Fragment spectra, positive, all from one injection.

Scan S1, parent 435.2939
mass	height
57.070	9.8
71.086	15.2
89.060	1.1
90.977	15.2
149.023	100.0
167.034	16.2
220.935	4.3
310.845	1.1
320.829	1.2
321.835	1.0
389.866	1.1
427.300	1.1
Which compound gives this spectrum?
[M+H]+ of C22H42O8; a weak lead is Bis[2-(2-butoxyethoxy)ethyl] hexandioate, CCCCOCCOCCOC(=O)CCCCC(=O)OCCOCCOCCCC or something close to it. A better scan would help confirm this. It comes off at 0.2 min.
Peak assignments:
167.034: C8H7O4+
149.023: C8H5O3+
71.086: C5H11+
57.070: C4H9+
Possible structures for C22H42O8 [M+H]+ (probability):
Bis[2-(2-butoxyethoxy)ethyl] hexandioate, CCCCOCCOCCOC(=O)CCCCC(=O)OCCOCCOCCCC: 10%
bis[2-[2-(2-methylpropoxy)ethoxy]ethyl] hexanedioate, CC(C)COCCOCCOC(=O)CCCCC(=O)OCCOCCOCC(C)C: 7%
bis[2-(2-butoxyethoxy)ethyl] 2-propylpropanedioate, CCCCOCCOCCOC(=O)C(CCC)C(=O)OCCOCCOCCCC: 5%
none of these: 78%

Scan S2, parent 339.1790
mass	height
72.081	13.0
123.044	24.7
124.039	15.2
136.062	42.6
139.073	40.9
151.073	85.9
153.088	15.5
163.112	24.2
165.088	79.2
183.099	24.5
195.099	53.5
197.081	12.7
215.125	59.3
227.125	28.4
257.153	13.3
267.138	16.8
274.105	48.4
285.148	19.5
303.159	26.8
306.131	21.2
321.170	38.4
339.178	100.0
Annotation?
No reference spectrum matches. No confident formula. Neutral losses: H2O to 321.170, 2 H2O to 303.159, 3 H2O to 285.148. Low-mass fragments fit 163.112 C11H15O+, 136.062 C5H6N5+, 124.039 C6H6NO2+, 123.044 C7H7O2+, 72.081 C4H10N+. Often a marker: 136.062 (protonated adenine); isomers are possible. It comes off at 2.7 min.

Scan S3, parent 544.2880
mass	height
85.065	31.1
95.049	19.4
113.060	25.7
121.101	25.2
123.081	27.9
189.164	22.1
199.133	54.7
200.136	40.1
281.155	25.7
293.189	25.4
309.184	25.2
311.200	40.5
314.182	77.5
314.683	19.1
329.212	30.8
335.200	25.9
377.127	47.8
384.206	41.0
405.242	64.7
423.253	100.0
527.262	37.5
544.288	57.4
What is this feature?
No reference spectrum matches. No confident formula. Neutral losses: NH3 to 527.262. Low-mass fragments fit 123.081 C8H11O+, 113.060 C6H9O2+, 95.049 C6H7O+, 85.065 C5H9O+. It comes off at 4.5 min.

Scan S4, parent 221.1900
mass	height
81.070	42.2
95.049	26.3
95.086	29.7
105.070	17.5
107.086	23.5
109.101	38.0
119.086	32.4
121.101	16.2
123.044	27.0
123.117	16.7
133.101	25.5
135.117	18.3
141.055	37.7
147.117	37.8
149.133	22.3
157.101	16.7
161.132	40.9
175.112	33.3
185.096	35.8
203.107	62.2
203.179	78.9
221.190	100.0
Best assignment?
Ion C15H25O+, likely [M+H]+ of C15H24O; structure open. It comes off at 5.3 min.
Peak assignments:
221.190: precursor
203.179: C15H23+ (H2O lost)
161.132: C12H17+ (C3H8O lost)
149.133: C11H17+ (C4H8O lost)
147.117: C11H15+ (C4H10O lost)
135.117: C10H15+ (C5H10O lost)
133.101: C10H13+ (C5H12O lost)
123.117: C9H15+ (C6H10O lost)
119.086: C9H11+
109.101: C8H13+
107.086: C8H11+
105.070: C8H9+
95.086: C7H11+
95.049: C6H7O+
81.070: C6H9+

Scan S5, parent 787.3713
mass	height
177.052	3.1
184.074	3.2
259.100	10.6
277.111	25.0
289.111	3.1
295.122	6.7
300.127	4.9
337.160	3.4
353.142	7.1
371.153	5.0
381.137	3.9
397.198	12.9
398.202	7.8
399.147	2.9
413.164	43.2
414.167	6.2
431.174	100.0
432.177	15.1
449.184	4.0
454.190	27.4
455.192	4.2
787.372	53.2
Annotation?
Tentative composition C42H62Cl2NaO8+. This ion alone may not settle the call. It comes off at 5.6 min.
Peak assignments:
787.372: precursor
353.142: C18H28Cl2NaO+
277.111: C14H23Cl2O+

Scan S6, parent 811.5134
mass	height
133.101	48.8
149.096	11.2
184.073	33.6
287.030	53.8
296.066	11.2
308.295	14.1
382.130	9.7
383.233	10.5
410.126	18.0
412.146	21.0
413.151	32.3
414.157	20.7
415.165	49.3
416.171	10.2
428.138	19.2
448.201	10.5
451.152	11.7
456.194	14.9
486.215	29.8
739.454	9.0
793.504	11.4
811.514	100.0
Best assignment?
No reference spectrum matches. No confident formula. Neutral losses: H2O to 793.504. Low-mass fragments fit 149.096 C10H13O+, 133.101 C10H13+. It comes off at 7.7 min.

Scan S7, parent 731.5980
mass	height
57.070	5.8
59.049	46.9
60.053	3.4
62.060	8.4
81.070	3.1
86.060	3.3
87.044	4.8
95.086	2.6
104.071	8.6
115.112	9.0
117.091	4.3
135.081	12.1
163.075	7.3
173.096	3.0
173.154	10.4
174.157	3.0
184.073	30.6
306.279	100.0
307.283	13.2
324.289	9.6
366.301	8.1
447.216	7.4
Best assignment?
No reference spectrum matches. No confident formula. Low-mass fragments fit 173.154 C10H21O2+, 135.081 C9H11O+, 115.112 C7H15O+, 104.071 C4H10NO2+, 62.060 C2H8NO+, 59.049 C3H7O+, 57.070 C4H9+. It comes off at 7.8 min.

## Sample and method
Species: Alternaria
Mass spectrometer: Q Exactive
Method: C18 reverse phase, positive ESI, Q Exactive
Time: 3 weeks
Extract: ethyl acetate
Material: fungal culture extract
Dataset: Chemical and Genetic Fungal Diversity
